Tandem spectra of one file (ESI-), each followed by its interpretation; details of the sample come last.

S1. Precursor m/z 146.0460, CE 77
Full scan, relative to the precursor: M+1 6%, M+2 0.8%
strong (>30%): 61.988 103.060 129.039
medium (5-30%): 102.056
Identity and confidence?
Composition C5H8NO4-; not identified further. Much of the strong signal is not assigned to this ion. tR 688 s.

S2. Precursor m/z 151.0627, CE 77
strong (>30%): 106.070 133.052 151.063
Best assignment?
Ion formula probably C6H7N4O-. A better scan would help confirm this. Much of the strong signal is not assigned to this ion. tR 688 s.

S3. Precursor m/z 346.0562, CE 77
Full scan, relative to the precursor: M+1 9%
strong (>30%): 78.959 [O3P- metaphosphate]
medium (5-30%): 96.970 [H2O4P- dihydrogen phosphate] 134.048 [C5H4N5- deprotonated adenine] 346.059 [precursor]
Best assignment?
Likely adenosine 5'-monophosphate, Nc1ncnc2c1ncn2C1OC(COP(=O)(O)O)C(O)C1O (C10H14N5O7P, [M-H]-). Likely class: Purine nucleotides. Estimated probability 0.84. tR 688 s.
Candidates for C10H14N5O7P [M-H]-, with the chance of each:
adenosine 5'-monophosphate, Nc1ncnc2c1ncn2C1OC(COP(=O)(O)O)C(O)C1O, p=84%
none of these, p=16%

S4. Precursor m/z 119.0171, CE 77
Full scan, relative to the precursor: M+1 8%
strong (>30%): 76.970 [CHO2S- (loss of C3H6)] 119.017 [precursor]
medium (5-30%): 59.967 60.975 [CHOS- (loss of C3H6O)] 101.007 [C4H5OS- (loss of H2O)]
weak (<5%): 75.982
Best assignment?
Ion formula probably C4H7O2S-. Likely class: Sulfonyls. Estimated probability 0.51. tR 689 s.

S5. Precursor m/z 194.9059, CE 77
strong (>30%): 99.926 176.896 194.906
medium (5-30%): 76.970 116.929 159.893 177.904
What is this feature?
Reads as inorganic or metal-containing ion. Estimated probability 0.80. tR 690 s.

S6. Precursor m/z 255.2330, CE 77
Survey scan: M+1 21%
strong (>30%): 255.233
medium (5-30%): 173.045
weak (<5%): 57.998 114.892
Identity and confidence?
Ion formula probably C16H31O2-. tR 690 s.

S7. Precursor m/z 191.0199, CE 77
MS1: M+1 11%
strong (>30%): 87.009 [C3H3O3- (loss of C3H4O4)] 111.009 [C5H3O3- (loss of CH4O4)]
medium (5-30%): 46.993 69.044 85.029 [C4H5O2- (loss of C2H2O5)] 157.080 185.122
What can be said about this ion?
[M-H]- of C6H8O7; best candidate, uncertain: Citric acid, O=C(O)CC(O)(CC(=O)O)C(=O)O. Estimated probability 0.61. tR 692 s.
Candidates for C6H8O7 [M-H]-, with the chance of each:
Citric acid, O=C(O)CC(O)(CC(=O)O)C(=O)O, p=61%
2-(dioxiran-3-ylmethyl)-2-hydroxybutanedioic acid, O=C(O)CC(O)(CC1OO1)C(=O)O, p=8%
2,3,4,6-tetrahydroxy-5-oxohex-3-enoic acid, O=C(CO)C(O)=C(O)C(O)C(=O)O, p=6%
none of these, p=25%

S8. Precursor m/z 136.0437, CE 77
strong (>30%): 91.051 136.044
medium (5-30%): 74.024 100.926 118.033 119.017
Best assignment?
Ion formula probably C4H10NO2S-. tR 692 s.

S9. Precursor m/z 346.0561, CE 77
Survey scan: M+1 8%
strong (>30%): 78.959 [O3P- metaphosphate]
medium (5-30%): 95.021 96.970 [H2O4P- dihydrogen phosphate] 134.047 [C5H4N5- deprotonated adenine] 342.962 346.058 [precursor]
weak (<5%): 133.929 256.264
Identity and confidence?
Likely adenosine 5'-monophosphate, Nc1ncnc2c1ncn2C1OC(COP(=O)(O)O)C(O)C1O (C10H14N5O7P, [M-H]-). Likely class: Purine nucleotides. Estimated probability 0.84. tR 692 s.
Candidates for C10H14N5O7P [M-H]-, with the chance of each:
adenosine 5'-monophosphate, Nc1ncnc2c1ncn2C1OC(COP(=O)(O)O)C(O)C1O, p=84%
none of these, p=16%

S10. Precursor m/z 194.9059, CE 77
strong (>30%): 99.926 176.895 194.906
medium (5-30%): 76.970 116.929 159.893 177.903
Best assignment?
Reads as inorganic or metal-containing ion. Estimated probability 0.80. tR 693 s.

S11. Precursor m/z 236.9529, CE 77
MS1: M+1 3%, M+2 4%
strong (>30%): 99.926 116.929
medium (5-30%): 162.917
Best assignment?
Reads as inorganic or metal-containing ion. A better scan would help confirm this. Estimated probability 0.78. tR 693 s.

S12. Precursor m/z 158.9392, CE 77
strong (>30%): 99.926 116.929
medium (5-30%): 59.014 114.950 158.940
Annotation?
Reads as inorganic or metal-containing ion. Estimated probability 0.80. tR 694 s.

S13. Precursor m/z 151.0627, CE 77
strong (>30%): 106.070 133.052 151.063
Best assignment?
Ion formula probably C6H7N4O-. A better scan would help confirm this. Much of the strong signal is not assigned to this ion. tR 695 s.

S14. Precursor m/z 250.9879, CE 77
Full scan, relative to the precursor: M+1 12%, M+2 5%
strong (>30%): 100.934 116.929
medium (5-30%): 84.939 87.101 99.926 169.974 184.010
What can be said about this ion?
Reads as inorganic or metal-containing ion. Estimated probability 0.80. tR 695 s.

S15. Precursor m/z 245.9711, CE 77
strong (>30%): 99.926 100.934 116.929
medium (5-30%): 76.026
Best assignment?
Reads as inorganic or metal-containing ion. Estimated probability 0.80. tR 695 s.

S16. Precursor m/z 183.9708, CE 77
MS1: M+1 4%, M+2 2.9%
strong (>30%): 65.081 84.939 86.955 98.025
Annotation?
Reads as inorganic or metal-containing ion. A better scan would help confirm this. Estimated probability 0.78. tR 695 s.

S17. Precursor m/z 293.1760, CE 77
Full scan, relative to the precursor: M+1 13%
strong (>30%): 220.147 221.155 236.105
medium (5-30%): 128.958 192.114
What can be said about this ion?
Tentative formulas, best first: C17H25O4- 0.85. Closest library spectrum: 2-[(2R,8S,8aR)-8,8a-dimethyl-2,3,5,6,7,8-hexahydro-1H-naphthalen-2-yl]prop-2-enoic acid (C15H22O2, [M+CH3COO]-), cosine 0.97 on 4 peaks; too weak to name it. tR 695 s.

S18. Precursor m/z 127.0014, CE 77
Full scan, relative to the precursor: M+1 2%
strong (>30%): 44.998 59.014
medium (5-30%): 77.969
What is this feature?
Reads as salt cluster ion (C3H4O4Na-). A better scan would help confirm this. Estimated probability 0.95. tR 695 s.

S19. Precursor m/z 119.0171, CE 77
strong (>30%): 76.970 [CHO2S- (loss of C3H6)] 119.017 [precursor]
medium (5-30%): 60.975 [CHOS- (loss of C3H6O)] 74.024 101.007 [C4H5OS- (loss of H2O)]
Identity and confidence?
Ion formula probably C4H7O2S-. Likely class: Sulfonyls. Estimated probability 0.51. tR 696 s.

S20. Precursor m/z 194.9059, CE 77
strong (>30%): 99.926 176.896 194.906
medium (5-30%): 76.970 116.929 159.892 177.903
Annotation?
Reads as inorganic or metal-containing ion. Estimated probability 0.80. tR 696 s.

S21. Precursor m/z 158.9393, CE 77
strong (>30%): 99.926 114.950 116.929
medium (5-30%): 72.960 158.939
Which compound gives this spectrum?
Reads as metal adduct ion. Estimated probability 0.82. tR 697 s.

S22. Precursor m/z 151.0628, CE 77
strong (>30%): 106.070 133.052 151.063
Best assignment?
Ion formula probably C6H7N4O-. Much of the strong signal is not assigned to this ion. tR 698 s.

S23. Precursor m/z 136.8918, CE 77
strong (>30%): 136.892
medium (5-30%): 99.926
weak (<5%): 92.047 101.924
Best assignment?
Reads as inorganic or metal-containing ion. Estimated probability 0.80. tR 698 s.

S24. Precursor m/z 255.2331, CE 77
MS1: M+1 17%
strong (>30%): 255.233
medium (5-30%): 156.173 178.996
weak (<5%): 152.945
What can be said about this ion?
Composition C16H31O2-; not identified further. tR 698 s.

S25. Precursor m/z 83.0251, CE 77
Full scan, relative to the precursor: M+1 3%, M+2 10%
strong (>30%): 41.015 83.025 [precursor]
medium (5-30%): 40.933 68.002 [C2N2O-•]
Best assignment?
C3H3N2O-; most likely C3H4N2O as [M-H]-. No structure assigned. Estimated probability 0.78. tR 698 s.
Candidates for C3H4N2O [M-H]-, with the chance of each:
1,3-Dihydroimidazol-2-one, O=c1[nH]cc[nH]1, p=28%
Cyanoacetamide, N#CCC(N)=O, p=5%
none of these, p=67%

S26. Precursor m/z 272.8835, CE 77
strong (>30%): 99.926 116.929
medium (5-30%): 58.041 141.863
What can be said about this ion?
Reads as inorganic or metal-containing ion. Estimated probability 0.65. tR 698 s.

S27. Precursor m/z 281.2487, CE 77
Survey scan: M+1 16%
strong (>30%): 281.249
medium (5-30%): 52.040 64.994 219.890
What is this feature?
Composition C18H33O2-; not identified further. tR 699 s.

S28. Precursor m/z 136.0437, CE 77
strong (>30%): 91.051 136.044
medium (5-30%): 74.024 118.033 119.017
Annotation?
Ion formula probably C4H10NO2S-. Much of the strong signal is not assigned to this ion. tR 699 s.

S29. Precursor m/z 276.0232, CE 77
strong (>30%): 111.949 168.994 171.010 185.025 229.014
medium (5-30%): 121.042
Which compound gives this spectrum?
Tentative formulas, best first: C14H8ClFNO2- 0.46. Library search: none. tR 699 s.

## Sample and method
Source: Escherichia coli
Instrument: Thermo Orbitrap Exploris 240
This injection: strain: clinical isolate; treatment: untreated growth control; material: bacterial cell pellet; time: 2 h; sample source: E coli bacteria medium supernatant; timepoint: 2h
Title: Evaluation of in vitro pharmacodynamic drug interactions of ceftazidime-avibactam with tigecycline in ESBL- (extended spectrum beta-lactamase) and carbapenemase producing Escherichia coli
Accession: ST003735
